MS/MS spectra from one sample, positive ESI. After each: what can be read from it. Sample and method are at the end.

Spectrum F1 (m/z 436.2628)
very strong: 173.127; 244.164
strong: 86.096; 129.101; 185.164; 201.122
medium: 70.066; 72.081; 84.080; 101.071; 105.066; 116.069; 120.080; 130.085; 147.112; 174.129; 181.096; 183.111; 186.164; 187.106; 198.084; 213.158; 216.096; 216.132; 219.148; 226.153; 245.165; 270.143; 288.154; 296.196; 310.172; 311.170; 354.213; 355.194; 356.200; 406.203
Small ions: 147.112 C6H15N2O2+, 105.066 C3H9N2O2+, 101.071 C4H9N2O+, 86.096 C5H12N+, 72.081 C4H10N+, 70.066 C4H8N+. Formula: undetermined. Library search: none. It comes off at 3.4 min.

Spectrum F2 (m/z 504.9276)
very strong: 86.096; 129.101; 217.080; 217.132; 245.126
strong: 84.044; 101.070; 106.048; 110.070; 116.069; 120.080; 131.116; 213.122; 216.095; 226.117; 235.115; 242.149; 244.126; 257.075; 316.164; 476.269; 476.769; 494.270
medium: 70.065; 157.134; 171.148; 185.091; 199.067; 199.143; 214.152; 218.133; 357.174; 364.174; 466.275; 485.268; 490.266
Small ions: 157.134 C8H17N2O+, 101.070 C4H9N2O+, 86.096 C5H12N+, 84.044 C4H6NO+, 70.065 C4H8N+. Formula: undetermined. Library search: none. It comes off at 3.4 min.

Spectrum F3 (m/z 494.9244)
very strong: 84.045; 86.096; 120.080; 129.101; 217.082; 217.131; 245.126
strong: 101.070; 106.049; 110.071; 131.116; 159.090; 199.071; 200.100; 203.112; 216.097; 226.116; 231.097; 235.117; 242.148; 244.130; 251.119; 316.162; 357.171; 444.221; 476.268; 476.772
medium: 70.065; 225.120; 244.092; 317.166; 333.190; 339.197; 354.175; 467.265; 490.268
Small ions: 110.071 C5H8N3+, 101.070 C4H9N2O+, 86.096 C5H12N+, 84.045 C4H6NO+, 70.065 C4H8N+. Formula: undetermined. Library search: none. It comes off at 3.4 min.

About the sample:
Source given for the study: food metagenome
MS platform: maXis
Preparation in this study: Ethanol extraction of food samples; C18 reversed-phase UHPLC on a Bruker maXis Impact, positive-mode LC-MS/MS.
Sample metadata: method: C18 RP-UHPLC, positive mode, maXis Impact; food group: Infant_formula_NFS; extract: ethanol; material: Formula (go max)
Project: GFOP - Food - Plate15 grain
Tags: Global FoodOmics, GFOP, food, grain, metabolome, microbiome
